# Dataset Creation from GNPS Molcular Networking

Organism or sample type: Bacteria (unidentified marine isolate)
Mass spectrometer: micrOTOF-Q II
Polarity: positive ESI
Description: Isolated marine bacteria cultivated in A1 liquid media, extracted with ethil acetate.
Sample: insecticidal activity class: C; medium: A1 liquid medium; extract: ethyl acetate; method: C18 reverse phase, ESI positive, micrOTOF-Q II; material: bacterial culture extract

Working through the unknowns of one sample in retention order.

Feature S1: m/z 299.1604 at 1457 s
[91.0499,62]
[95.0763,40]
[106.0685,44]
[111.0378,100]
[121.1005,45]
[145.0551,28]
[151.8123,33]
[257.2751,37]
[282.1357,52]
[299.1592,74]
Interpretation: Composition C12H28O6P+; not identified further. Possibly formed in the source. Some main peaks are unassigned, so the spectrum may be mixed.

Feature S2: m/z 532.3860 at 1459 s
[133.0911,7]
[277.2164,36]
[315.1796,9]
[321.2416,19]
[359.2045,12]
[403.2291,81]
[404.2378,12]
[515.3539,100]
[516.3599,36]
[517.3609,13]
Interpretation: [M+NH4]+ of C28H50O8; best candidate, uncertain: CC(C)(C)CC(C)(C)c1ccc(OCCOCCOCCOCCOCCOCCOCCO)cc1.
Ranked candidates for C28H50O8 [M+NH4]+: 0.62 CC(C)(C)CC(C)(C)c1ccc(OCCOCCOCCOCCOCCOCCOCCO)cc1 | 0.03 CCCCCC(C)(C)c1ccc(OCCOCCOCCOCCOCCOCCOCCO)cc1 | 0.35 something else

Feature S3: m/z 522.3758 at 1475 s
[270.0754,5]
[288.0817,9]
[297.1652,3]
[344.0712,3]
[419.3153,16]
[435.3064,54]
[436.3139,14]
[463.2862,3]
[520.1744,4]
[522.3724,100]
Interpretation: Tentative formulas, best first: C30H52NO6+, score 0.14.

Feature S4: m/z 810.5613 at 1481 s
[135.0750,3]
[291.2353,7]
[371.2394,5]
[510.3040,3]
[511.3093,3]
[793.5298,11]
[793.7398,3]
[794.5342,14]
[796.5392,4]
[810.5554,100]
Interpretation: C41H80NO14+; most likely C41H76O14 as [M+NH4]+. No structure assigned. This scan alone may not settle the call.
Ranked candidates for C41H76O14 [M+NH4]+: 0.37 CCCCCCCCCc1ccc(OCCOCCOCCOCCOCCOCCOCCOCCOCCOCCOCCOCCOCCO)cc1 | 0.03 CCC(C)CCC(CC)c1ccc(OCCOCCOCCOCCOCCOCCOCCOCCOCCOCCOCCOCCOCCO)cc1 | 0.60 something else

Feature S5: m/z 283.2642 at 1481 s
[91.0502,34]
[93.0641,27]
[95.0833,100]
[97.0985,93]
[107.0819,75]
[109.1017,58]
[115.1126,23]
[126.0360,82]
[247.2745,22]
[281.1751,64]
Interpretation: Fragment formulas: 115.1126 C7H15O+, 109.1017 C8H13+, 95.0833 C7H11+. Ion formula probably C18H35O2+. Some main peaks are unassigned, so the spectrum may be mixed.

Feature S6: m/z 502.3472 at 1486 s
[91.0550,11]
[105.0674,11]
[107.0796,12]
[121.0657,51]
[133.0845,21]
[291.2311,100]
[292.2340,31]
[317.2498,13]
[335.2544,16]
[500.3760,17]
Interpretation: Fragments with one fitting formula: 107.0796 C3H11N2O2+.

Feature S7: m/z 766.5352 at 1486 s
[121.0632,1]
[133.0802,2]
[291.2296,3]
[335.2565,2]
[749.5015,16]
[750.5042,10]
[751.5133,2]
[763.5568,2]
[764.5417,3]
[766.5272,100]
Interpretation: Ion formula probably C39H76NO13+.

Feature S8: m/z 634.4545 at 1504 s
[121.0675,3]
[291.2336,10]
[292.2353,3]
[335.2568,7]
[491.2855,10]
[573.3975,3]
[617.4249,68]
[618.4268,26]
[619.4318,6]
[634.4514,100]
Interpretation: [M+NH4]+ of C33H60O10; best candidate, uncertain: Nonoxynol-9, CCCCCCCCCc1ccc(OCCOCCOCCOCCOCCOCCOCCOCCOCCO)cc1.
Ranked candidates for C33H60O10 [M+NH4]+: 0.53 Nonoxynol-9, CCCCCCCCCc1ccc(OCCOCCOCCOCCOCCOCCOCCOCCOCCO)cc1 | 0.08 CCC(C)CCC(CC)c1ccc(OCCOCCOCCOCCOCCOCCOCCOCCOCCO)cc1 | 0.07 CCC(C)CC(C)(CC)c1ccc(OCCOCCOCCOCCOCCOCCOCCOCCOCCO)cc1 | 0.03 CCCCCCC(C)(C)c1ccc(OCCOCCOCCOCCOCCOCCOCCOCCOCCO)cc1 | 0.29 something else

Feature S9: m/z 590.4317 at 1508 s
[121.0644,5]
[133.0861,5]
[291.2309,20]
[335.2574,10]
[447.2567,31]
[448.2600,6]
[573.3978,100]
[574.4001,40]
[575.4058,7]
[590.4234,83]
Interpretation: Ion formula probably C31H60NO9+.
Ranked candidates for C31H56O9 [M+NH4]+: 0.13 CCCCCCCCCc1ccc(OCCOCCOCCOCCOCCOCCOCCOCCO)cc1 | 0.07 CCCCCCC(C)(C)c1ccc(OCCOCCOCCOCCOCCOCCOCCOCCO)cc1 | 0.80 something else

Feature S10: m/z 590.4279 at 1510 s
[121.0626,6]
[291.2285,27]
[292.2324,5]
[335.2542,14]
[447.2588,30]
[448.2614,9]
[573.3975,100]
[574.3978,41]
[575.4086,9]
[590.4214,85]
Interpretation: Ion formula probably C31H60NO9+.

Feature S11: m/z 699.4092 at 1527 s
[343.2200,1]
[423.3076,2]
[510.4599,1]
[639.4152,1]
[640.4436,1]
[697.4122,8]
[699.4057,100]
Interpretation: Ion formula probably C38H60NaO10+. This scan alone may not settle the call.

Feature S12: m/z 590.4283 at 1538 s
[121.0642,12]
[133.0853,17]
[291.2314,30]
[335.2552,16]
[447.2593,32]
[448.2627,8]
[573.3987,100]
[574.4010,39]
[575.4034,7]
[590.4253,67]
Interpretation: Ion formula probably C31H60NO9+.
Ranked candidates for C31H56O9 [M+NH4]+: 0.13 CCCCCCCCCc1ccc(OCCOCCOCCOCCOCCOCCOCCOCCO)cc1 | 0.07 CCCCCCC(C)(C)c1ccc(OCCOCCOCCOCCOCCOCCOCCOCCO)cc1 | 0.80 something else

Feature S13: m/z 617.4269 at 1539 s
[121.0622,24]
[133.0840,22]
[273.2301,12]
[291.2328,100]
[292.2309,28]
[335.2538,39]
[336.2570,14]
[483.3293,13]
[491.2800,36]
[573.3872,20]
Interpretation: [M+H]+ of C33H60O10; best candidate, uncertain: Nonoxynol-9, CCCCCCCCCc1ccc(OCCOCCOCCOCCOCCOCCOCCOCCOCCO)cc1.
Ranked candidates for C33H60O10 [M+H]+: 0.61 Nonoxynol-9, CCCCCCCCCc1ccc(OCCOCCOCCOCCOCCOCCOCCOCCOCCO)cc1 | 0.39 something else

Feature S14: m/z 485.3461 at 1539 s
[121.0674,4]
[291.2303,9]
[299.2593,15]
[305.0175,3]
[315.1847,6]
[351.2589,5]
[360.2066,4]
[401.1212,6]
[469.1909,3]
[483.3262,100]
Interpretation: Ion formula probably C27H49O7+. This ion alone may not settle the call. Some main peaks are unassigned, so the spectrum may be mixed.

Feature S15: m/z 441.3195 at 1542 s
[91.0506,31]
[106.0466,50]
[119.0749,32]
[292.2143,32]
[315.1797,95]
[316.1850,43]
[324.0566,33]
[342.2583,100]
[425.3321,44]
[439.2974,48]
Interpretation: Ion formula probably C25H45O6+. This ion alone may not settle the call.
